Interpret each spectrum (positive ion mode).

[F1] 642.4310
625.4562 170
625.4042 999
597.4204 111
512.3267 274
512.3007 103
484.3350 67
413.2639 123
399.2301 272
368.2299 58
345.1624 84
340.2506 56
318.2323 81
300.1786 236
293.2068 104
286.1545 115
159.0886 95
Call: Candidate ion formulas, none certain: C33H60N3O9+, score 0.15. Precursor loses NH3 to 625.4042. Observed at 416 s.

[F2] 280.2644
280.2650 187 C18H34NO+ precursor
263.2383 367 C18H31O+ loss of NH3
245.2286 375 C18H29+ loss of H2O + NH3
150.0277 831
149.0240 939
133.1021 285 C10H13+ loss of C8H21NO
123.1177 214 C9H15+ loss of C9H19NO
119.0855 266 C9H11+ loss of C9H23NO
109.1020 516 C8H13+ loss of C10H21NO
107.0860 219 C8H11+ loss of C10H23NO
105.0707 249 C8H9+ loss of C10H25NO
97.1022 261 C7H13+ loss of C11H21NO
95.0863 942 C7H11+ loss of C11H23NO
93.0707 329 C7H9+ loss of C11H25NO
91.0551 340 C7H7+ loss of C11H27NO
83.0869 423 C6H11+ loss of C12H23NO
81.0713 999 C6H9+ loss of C12H25NO
79.0555 349 C6H7+
69.0719 501
67.0560 679 C5H7+
57.0720 187
55.0568 483
Call: Tentatively the lipid FA 18:2 amide (C18H33NO, [M+H]+). Observed at 419 s.

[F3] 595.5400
318.2411 146 C20H32NO2+
298.2680 77
297.2657 114
296.2622 119 C18H34NO2+
281.2424 43
280.2644 999 C18H34NO+
279.2342 61 C18H31O2+
263.2395 305 C18H31O+
245.2276 137 C18H29+
Call: Ion formula probably C36H71N2O4+. Observed at 419 s.

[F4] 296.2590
296.2547 248
279.2299 999
261.2206 258 C18H29O+ loss of H2O + NH3
169.1212 950 C10H17O2+ loss of C8H17N
149.0218 137
135.1159 356 C10H15+ loss of C8H19NO2
127.1113 756 C8H15O+ loss of C10H19NO
123.1164 164 C9H15+ loss of C9H19NO2
121.1005 171 C9H13+ loss of C9H21NO2
119.0843 247
109.1003 538 C8H13+ loss of C10H21NO2
107.0846 193 C8H11+ loss of C10H23NO2
95.0855 768 C7H11+
93.0694 355 C7H9+
91.0544 265 C7H7+
81.0700 880 C6H9+
79.0551 153 C6H7+
69.0709 210 C5H9+
67.0551 867 C5H7+
57.0709 806 C4H9+
55.0561 168
41.0414 135
Call: Ion formula probably C18H34NO2+. A better scan would help confirm this. Observed at 419 s.

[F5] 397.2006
397.2016 553 C24H29O5+ precursor
334.2277 104
333.1758 170
263.1405 151
263.1246 415
157.0987 54
142.0742 51
135.0799 141 C9H11O+
133.0683 49
133.0610 49
129.0573 73
121.1018 63 C9H13+
119.0851 999 C9H11+
117.0690 46 C9H9+
107.0816 44
102.1264 209
100.1111 79
91.0535 109 C7H7+
83.0524 52
69.0339 59 C4H5O+
57.0324 65 C3H5O+
Call: Ion formula probably C24H29O5+. A better scan would help confirm this. Observed at 419 s.

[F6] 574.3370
296.2564 391
279.2299 188
279.1587 999 C16H23O4+
279.1129 52
205.0849 437 C12H13O3+
201.0539 44 C12H9O3+
149.0235 807 C8H5O3+
127.1119 45 C8H15O+
57.0718 49
Call: Ion C32H48NO8+, likely [2M+NH4]+ of C16H22O4; structure open. This ion alone may not settle the call. Observed at 419 s.

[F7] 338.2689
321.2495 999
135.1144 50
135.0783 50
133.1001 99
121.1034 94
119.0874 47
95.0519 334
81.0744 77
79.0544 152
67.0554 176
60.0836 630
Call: The ion is C20H36NO3+. Some main peaks are unassigned, so the spectrum may be mixed. Observed at 420 s.

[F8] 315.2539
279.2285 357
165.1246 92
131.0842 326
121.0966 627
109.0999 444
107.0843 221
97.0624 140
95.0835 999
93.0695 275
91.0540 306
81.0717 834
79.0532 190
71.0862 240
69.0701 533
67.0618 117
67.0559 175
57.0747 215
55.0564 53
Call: Ion formula probably C18H35O4+. A better scan would help confirm this. Observed at 422 s.

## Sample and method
Source given for the study: unidentified soil organisms
Mass spectrometer: TripleTOF 5600
This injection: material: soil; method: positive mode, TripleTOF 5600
Data set: Nitrogen deposition soil samples
Repository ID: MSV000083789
